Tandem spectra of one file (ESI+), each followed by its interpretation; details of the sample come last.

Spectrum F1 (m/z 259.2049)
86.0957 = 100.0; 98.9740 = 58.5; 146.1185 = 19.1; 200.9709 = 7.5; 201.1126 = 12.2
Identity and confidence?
[M+H]+ of C13H26N2O3; a weak lead is Leu-leu-ome, COC(=O)C(CC(C)C)NC(=O)C(N)CC(C)C or something close to it. Class: Carboxylic acids and derivatives. Estimated probability 0.51. RT = 61 s.
Possible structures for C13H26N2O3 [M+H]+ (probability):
Leu-leu-ome, COC(=O)C(CC(C)C)NC(=O)C(N)CC(C)C, p=51%
something else, p=49%
Peaks:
m/z 86.0957 C5H12N+
m/z 146.1185 C7H16NO2+

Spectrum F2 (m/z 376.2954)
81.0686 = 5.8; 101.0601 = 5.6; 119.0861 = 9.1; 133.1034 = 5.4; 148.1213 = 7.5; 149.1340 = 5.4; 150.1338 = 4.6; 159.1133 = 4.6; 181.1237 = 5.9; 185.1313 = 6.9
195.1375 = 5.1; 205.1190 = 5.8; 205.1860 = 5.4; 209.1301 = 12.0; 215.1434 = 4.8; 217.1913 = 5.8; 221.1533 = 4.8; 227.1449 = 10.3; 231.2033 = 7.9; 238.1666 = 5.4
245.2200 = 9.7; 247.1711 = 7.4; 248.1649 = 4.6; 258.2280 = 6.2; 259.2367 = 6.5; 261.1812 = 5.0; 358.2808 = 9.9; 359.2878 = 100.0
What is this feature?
By mass alone: 119.0861 C9H11+, 101.0601 C5H9O2+. Formula: undetermined. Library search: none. RT = 158 s

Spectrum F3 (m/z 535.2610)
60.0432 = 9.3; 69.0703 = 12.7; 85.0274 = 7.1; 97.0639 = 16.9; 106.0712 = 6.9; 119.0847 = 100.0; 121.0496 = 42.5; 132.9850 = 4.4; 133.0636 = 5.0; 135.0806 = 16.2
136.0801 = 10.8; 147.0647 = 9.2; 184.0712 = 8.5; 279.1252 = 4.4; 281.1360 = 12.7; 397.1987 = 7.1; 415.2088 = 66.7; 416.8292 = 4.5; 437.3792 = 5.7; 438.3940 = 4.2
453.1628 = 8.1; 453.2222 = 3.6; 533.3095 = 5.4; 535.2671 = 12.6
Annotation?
By mass alone: 135.0806 C9H11O+, 119.0847 C9H11+, 69.0703 C5H9+. Formula: undetermined. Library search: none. RT = 163 s

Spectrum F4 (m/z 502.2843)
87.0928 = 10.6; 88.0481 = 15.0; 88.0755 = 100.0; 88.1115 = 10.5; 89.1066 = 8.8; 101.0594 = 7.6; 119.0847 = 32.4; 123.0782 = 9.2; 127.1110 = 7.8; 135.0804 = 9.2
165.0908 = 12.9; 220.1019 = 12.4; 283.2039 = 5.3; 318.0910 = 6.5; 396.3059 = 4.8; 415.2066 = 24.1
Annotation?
By mass alone: 119.0847 C9H11+, 89.1066 C4H13N2+, 88.1115 C5H14N+, 88.0755 C4H10NO+. Formula: undetermined. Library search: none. RT = 164 s

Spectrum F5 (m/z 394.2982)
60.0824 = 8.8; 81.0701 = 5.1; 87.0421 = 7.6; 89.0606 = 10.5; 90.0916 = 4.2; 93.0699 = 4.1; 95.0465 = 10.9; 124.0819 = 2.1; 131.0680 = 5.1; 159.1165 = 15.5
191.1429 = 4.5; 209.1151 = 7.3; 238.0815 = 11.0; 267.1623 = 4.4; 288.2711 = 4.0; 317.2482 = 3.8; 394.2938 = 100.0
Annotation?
Ion formula probably C23H40NO4+. RT = 171 s

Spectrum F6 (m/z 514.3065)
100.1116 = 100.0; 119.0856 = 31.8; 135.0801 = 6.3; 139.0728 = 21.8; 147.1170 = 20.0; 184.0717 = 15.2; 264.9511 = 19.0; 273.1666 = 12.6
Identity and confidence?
By mass alone: 147.1170 C11H15+, 119.0856 C9H11+, 100.1116 C6H14N+. Formula: undetermined. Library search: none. RT = 171 s

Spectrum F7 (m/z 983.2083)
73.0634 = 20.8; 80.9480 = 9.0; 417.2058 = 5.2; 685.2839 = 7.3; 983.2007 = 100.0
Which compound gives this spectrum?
Ion formula C50H40NaO20+; adduct and structure open. This ion alone may not settle the call. RT = 177 s

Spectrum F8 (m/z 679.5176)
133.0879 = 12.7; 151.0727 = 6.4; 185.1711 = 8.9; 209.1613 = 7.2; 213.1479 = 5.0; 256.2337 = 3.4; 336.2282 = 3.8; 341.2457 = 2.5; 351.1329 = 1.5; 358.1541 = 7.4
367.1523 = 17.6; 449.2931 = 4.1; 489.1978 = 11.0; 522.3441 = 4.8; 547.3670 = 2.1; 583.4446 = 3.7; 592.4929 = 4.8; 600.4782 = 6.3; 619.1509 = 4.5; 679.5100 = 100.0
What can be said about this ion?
Ion formula probably C40H71O8+. A better scan would help confirm this. RT = 183 s

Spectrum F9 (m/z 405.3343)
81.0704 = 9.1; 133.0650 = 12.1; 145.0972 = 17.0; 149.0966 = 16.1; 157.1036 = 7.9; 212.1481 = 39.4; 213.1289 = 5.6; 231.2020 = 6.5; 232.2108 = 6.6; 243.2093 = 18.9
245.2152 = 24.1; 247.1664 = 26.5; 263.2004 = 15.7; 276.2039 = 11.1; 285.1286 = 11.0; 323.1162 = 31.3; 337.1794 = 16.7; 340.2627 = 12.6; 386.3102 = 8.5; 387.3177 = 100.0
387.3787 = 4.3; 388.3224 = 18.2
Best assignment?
By mass alone: 149.0966 C10H13O+, 81.0704 C6H9+. Formula: undetermined. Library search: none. RT = 183 s

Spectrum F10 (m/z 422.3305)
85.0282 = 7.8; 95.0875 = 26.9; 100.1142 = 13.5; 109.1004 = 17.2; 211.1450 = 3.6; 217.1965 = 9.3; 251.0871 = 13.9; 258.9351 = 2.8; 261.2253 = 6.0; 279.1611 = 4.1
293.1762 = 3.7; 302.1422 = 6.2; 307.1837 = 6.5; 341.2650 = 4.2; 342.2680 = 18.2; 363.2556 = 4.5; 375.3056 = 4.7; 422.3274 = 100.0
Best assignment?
Ion formula probably C25H44NO4+. RT = 187 s

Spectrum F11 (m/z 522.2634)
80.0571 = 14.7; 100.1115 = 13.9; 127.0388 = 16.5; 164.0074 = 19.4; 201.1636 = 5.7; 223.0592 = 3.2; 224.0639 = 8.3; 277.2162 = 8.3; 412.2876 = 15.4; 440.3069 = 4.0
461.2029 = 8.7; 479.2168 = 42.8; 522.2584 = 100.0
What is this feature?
Tentatively the lipid LPE 20:5 (C25H42NO7P, [M+Na]+). This ion alone may not settle the call. Estimated probability 0.68. RT = 192 s.
Peaks:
m/z 100.1115 C6H14N+
m/z 127.0388 C6H7O3+
m/z 164.0074 C2H8NNaO4P+
m/z 201.1636 C15H21+
m/z 277.2162 C18H29O2+
m/z 461.2029 C23H35NaO6P+ loss of C2H7NO
m/z 479.2168 C23H37NaO7P+ loss of C2H5N
m/z 522.2584 precursor

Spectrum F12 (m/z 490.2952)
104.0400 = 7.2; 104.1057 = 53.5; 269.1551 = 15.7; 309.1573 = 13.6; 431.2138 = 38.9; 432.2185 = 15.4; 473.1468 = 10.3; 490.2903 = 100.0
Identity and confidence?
Ion formula C22H46NNaO7P+; adduct and structure open. A better scan would help confirm this. RT = 195 s

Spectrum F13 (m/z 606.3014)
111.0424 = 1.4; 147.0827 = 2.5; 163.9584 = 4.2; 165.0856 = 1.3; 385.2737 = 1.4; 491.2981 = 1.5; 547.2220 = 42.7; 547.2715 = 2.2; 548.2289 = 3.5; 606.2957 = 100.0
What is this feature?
Tentatively the lipid LPC 22:6 (C30H50NO7P, [M+K]+). This ion alone may not settle the call. Estimated probability 0.52. RT = 196 s.
Peaks:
m/z 547.2220 C27H41KO7P+ loss of C3H9N
m/z 606.2957 precursor

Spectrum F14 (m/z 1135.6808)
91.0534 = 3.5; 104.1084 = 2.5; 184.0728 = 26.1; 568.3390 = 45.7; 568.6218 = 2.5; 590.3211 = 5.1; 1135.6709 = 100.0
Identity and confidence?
Ion formula probably C60H101N2O14P2+. RT = 197 s

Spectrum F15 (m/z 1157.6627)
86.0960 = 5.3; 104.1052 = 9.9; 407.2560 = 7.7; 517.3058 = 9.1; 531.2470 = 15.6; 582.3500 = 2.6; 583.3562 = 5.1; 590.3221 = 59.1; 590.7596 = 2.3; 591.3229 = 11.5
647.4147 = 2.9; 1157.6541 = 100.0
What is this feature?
Ion formula C60H100N2NaO14P2+; adduct and structure open. This ion alone may not settle the call. RT = 198 s

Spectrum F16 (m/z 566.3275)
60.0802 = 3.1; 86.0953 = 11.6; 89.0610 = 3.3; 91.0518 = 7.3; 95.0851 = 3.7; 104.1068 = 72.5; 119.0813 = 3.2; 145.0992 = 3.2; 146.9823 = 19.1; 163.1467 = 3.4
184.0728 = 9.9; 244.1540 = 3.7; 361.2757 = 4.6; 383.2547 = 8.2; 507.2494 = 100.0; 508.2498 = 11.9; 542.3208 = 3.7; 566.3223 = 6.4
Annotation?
Likely the lipid LPC 20:4 (C28H50NO7P, [M+Na]+). Estimated probability 0.87. RT = 199 s.
Peaks:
m/z 86.0953 C5H12N+
m/z 104.1068 C5H14NO+
m/z 146.9823 C2H5NaO4P+
m/z 507.2494 C25H41NaO7P+ loss of C3H9N
m/z 566.3223 precursor

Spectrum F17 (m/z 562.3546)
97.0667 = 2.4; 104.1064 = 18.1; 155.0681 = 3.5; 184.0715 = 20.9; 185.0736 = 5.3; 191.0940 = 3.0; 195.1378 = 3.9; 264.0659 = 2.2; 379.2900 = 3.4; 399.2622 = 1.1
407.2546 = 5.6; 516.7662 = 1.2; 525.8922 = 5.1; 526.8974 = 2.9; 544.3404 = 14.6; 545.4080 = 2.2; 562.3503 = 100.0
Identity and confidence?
Ion formula probably C28H53NO8P+. RT = 203 s

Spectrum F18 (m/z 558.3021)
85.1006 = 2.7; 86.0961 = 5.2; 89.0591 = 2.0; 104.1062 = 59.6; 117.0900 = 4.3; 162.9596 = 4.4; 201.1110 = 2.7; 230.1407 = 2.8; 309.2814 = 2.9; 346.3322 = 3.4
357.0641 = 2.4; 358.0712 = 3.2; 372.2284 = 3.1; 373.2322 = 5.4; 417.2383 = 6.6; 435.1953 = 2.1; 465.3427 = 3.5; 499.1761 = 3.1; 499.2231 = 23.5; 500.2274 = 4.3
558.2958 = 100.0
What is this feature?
Likely the lipid LPC 18:2 (C26H50NO7P, [M+K]+). Estimated probability 0.74. RT = 204 s.
Peaks:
m/z 85.1006 C6H13+
m/z 86.0961 C5H12N+
m/z 104.1062 C5H14NO+
m/z 117.0900 C6H13O2+
m/z 201.1110 C10H17O4+
m/z 346.3322 C20H44NO3+
m/z 499.2231 C23H41KO7P+ loss of C3H9N
m/z 558.2958 precursor

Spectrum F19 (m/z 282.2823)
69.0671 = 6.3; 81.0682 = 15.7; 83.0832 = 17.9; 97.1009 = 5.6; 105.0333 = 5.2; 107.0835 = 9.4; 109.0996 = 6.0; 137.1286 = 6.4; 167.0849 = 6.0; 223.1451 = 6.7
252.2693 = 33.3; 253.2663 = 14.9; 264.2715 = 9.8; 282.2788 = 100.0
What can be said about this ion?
Ion formula C18H36NO+; adduct and structure open. RT = 205 s

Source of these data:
Mass spectrometer: 6560 Q-TOF LC/MS
Study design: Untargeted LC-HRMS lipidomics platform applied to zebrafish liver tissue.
Run type: pooled QC
Dataset: Lipidomics of zebrafish liver tissues
